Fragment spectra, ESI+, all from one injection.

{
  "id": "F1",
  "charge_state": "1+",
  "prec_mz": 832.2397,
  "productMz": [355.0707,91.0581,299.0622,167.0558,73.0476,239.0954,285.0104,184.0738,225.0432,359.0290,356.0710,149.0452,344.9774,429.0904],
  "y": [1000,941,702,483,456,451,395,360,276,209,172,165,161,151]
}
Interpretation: Reads as siloxane background ion. tR 14.2 min.

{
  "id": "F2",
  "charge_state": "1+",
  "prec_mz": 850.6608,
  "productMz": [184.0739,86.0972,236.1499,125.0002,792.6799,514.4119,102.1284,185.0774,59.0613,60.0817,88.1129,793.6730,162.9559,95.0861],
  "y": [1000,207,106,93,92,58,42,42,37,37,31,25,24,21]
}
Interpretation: Ion formula probably C50H93NO7P+. tR 14.1 min.
Fragment ions: 184.0739 C5H15NO4P+; 125.0002 C2H6O4P+; 102.1284 C6H16N+; 86.0972 C5H12N+

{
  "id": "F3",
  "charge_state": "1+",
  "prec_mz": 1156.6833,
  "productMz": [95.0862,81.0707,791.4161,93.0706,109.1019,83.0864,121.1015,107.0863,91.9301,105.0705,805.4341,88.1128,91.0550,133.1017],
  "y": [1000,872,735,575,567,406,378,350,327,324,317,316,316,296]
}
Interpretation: Low-mass fragments fit 133.1017 C10H13+, 121.1015 C9H13+, 109.1019 C8H13+, 107.0863 C8H11+, 105.0705 C8H9+, 95.0862 C7H11+, 93.0706 C7H9+, 91.0550 C7H7+, 88.1128 C5H14N+, 83.0864 C6H11+, 81.0707 C6H9+. tR 14.0 min.

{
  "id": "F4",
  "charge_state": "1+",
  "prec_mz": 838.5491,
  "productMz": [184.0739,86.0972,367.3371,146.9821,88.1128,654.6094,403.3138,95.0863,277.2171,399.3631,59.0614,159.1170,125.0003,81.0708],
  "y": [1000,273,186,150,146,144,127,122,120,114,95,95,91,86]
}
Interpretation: Low-mass fragments fit 95.0863 C7H11+, 88.1128 C5H14N+, 86.0972 C5H12N+, 81.0708 C6H9+, 59.0614 C2H7N2+. tR 14.1 min.

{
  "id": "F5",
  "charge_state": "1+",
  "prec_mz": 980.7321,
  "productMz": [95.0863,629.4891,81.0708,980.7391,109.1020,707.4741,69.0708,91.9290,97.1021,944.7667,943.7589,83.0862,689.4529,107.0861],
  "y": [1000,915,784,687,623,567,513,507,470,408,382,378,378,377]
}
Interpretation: Low-mass fragments fit 109.1020 C8H13+, 107.0861 C8H11+, 97.1021 C7H13+, 95.0863 C7H11+, 83.0862 C6H11+, 81.0708 C6H9+, 69.0708 C5H9+. tR 14.1 min.

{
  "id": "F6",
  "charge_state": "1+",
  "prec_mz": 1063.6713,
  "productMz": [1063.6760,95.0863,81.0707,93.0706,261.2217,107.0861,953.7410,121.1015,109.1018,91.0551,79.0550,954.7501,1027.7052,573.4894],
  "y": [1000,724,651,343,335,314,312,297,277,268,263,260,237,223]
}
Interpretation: Precursor loses HCl to 1027.7052. Low-mass fragments fit 121.1015 C9H13+, 109.1018 C8H13+, 107.0861 C8H11+, 95.0863 C7H11+, 93.0706 C7H9+, 91.0551 C7H7+, 81.0707 C6H9+, 79.0550 C6H7+. tR 14.0 min.

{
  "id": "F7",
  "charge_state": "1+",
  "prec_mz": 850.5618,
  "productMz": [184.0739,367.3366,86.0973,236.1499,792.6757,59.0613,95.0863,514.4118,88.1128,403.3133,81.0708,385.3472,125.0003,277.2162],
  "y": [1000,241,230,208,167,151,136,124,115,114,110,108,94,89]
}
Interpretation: Ion formula probably C45H82NNaO10P+. Another ion of the same compound would help confirm this. tR 14.2 min.
Fragment ions: 236.1499 C10H22NO5+; 95.0863 C7H11+; 88.1128 C5H14N+; 86.0973 C5H12N+; 81.0708 C6H9+

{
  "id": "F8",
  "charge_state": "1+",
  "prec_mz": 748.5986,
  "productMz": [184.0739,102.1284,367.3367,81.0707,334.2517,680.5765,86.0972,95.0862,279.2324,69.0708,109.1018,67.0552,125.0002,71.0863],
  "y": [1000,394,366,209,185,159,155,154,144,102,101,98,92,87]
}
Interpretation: Low-mass fragments fit 109.1018 C8H13+, 102.1284 C6H16N+, 95.0862 C7H11+, 86.0972 C5H12N+, 81.0707 C6H9+, 71.0863 C5H11+, 69.0708 C5H9+, 67.0552 C5H7+. tR 14.1 min.

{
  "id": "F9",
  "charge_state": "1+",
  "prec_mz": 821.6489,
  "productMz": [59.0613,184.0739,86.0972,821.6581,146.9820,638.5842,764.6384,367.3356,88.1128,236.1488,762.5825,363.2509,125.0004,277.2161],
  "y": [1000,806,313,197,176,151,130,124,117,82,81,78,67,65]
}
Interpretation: Ion C46H91N2NaO6P+, likely [M+Na]+ of C46H91N2O6P; structure open. tR 14.1 min.
Fragment ions: 821.6581 C46H91N2NaO6P+ precursor; 762.5825 C43H82NNaO6P+ (loss of C3H9N); 88.1128 C5H14N+; 86.0972 C5H12N+; 59.0613 C2H7N2+

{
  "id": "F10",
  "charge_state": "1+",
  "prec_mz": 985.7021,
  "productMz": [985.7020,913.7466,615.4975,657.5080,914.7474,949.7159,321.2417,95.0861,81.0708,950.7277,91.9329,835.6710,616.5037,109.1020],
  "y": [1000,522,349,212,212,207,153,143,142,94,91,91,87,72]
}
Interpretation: Low-mass fragments fit 109.1020 C8H13+, 95.0861 C7H11+, 81.0708 C6H9+. tR 14.2 min.

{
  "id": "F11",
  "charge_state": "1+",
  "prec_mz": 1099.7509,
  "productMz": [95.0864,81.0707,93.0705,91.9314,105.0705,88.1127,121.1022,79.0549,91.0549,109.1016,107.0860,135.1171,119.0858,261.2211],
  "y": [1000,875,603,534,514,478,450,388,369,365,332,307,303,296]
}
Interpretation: Low-mass fragments fit 121.1022 C9H13+, 119.0858 C9H11+, 109.1016 C8H13+, 107.0860 C8H11+, 105.0705 C8H9+, 95.0864 C7H11+, 93.0705 C7H9+, 91.0549 C7H7+, 88.1127 C5H14N+, 81.0707 C6H9+, 79.0549 C6H7+. tR 14.0 min.

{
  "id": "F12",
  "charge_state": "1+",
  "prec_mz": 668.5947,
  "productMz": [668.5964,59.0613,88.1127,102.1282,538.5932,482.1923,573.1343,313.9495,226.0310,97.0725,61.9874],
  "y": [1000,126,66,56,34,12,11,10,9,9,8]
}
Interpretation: The ion is C42H79NNaO3+. Another ion of the same compound would help confirm this. tR 14.1 min.
Fragment ions: 668.5964 C42H79NNaO3+ precursor; 538.5932 C36H76NO+ (loss of C6H3NaO2); 102.1282 C6H16N+; 88.1127 C5H14N+

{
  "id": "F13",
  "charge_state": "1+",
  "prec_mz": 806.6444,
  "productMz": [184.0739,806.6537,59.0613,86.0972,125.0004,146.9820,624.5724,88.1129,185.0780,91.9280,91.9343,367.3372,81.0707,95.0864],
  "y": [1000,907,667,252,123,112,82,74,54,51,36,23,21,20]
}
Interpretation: Ion formula probably C48H89NO6P+. Another ion of the same compound would help confirm this. tR 14.1 min.
Fragment ions: 806.6537 C48H89NO6P+ precursor; 184.0739 C5H15NO4P+; 125.0004 C2H6O4P+; 88.1129 C5H14N+; 86.0972 C5H12N+

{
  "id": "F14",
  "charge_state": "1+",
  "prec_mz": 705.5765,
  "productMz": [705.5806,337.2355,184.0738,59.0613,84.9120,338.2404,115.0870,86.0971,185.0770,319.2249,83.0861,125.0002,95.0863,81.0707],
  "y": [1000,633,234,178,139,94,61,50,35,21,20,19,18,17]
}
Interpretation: Low-mass fragments fit 115.0870 C5H11N2O+, 86.0971 C5H12N+, 59.0613 C2H7N2+. tR 14.0 min.

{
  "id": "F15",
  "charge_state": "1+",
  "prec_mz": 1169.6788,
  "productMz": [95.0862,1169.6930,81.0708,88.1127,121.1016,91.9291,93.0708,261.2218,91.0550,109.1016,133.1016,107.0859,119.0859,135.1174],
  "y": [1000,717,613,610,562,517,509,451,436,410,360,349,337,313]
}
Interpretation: Low-mass fragments fit 135.1174 C10H15+, 133.1016 C10H13+, 121.1016 C9H13+, 119.0859 C9H11+, 109.1016 C8H13+, 107.0859 C8H11+, 95.0862 C7H11+, 93.0708 C7H9+, 91.0550 C7H7+, 88.1127 C5H14N+, 81.0708 C6H9+. tR 14.0 min.

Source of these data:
Species: Homo sapiens
MS platform: Q-Exactive
Preparation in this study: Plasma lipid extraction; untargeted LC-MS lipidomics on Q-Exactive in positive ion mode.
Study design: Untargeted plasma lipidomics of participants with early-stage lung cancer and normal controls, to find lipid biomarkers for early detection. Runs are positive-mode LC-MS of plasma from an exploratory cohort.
Clinical group: normal control
Material: plasma
Method: positive mode LC-MS, Q-Exactive
Study: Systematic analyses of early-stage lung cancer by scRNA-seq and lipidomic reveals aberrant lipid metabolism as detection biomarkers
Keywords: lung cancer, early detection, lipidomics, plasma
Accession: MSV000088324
